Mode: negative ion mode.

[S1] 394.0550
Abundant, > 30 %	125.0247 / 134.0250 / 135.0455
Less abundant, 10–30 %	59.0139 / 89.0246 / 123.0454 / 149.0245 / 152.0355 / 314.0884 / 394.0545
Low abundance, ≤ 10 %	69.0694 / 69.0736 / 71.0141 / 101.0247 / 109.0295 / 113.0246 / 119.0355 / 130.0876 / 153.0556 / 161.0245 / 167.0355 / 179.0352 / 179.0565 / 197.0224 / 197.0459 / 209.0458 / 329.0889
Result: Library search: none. Ranked ion formulas (unconfirmed): C13H17NO11P- (score 0.64, explains 96%); C14H17ClNO10- (score 0.26, explains 96%). Top candidate: [M-H]- of C13H18NO11P. Under C13H17NO11P-: fragment formulas: 314.0884 C13H16NO8-, 197.0459 C9H9O5-, 197.0224 C5H10O6P-, 167.0355 C8H7O4-, 161.0245 C9H5O3-, 153.0556 C8H9O3-, 152.0355 C7H6NO3-, 149.0245 C8H5O3-, 135.0455 C8H7O2-, 134.0250 C7H4NO2-, 130.0876 C6H12NO2-, 125.0247 C6H5O3-, 123.0454 C7H7O2-, 119.0355 C4H7O4-, 113.0246 C5H5O3-, 109.0295 C6H5O2-, 101.0247 C4H5O3-, 89.0246 C3H5O3-, 71.0141 C3H3O2-, 59.0139 C2H3O2-. Precursor loses HPO3 to 314.0884. Energy setting: 27.5.

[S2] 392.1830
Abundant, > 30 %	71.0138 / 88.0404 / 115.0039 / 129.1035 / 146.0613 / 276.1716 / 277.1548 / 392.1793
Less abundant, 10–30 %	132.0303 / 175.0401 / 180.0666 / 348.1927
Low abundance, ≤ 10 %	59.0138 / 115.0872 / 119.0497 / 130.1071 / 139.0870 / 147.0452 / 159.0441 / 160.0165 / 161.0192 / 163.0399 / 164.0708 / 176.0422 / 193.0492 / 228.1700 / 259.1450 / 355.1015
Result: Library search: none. Ranked ion formulas (unconfirmed): C19H26N3O6- (score 0.78, explains 83%). Top candidate: [M-H]- of C19H27N3O6. Under C19H26N3O6-: assigned ions: 348.1927 C18H26N3O4-, 276.1716 C15H22N3O2-, 259.1450 C15H19N2O2-, 180.0666 C9H10NO3-, 175.0401 C10H7O3-, 146.0613 C9H8NO-, 132.0303 C4H6NO4-, 129.1035 C6H13N2O-, 119.0497 C8H7O-, 115.0872 C5H11N2O-, 115.0039 C4H3O4-, 88.0404 C3H6NO2-, 71.0138 C3H3O2-, 59.0138 C2H3O2-. Precursor loses CO2 to 348.1927. Energy setting: 27.5.

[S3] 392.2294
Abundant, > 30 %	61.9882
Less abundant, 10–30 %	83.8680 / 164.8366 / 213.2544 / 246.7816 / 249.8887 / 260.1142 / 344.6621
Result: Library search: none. Ranked ion formulas (unconfirmed): C18H34NO8- (score 0.37, explains 34%). Energy setting: 27.5.
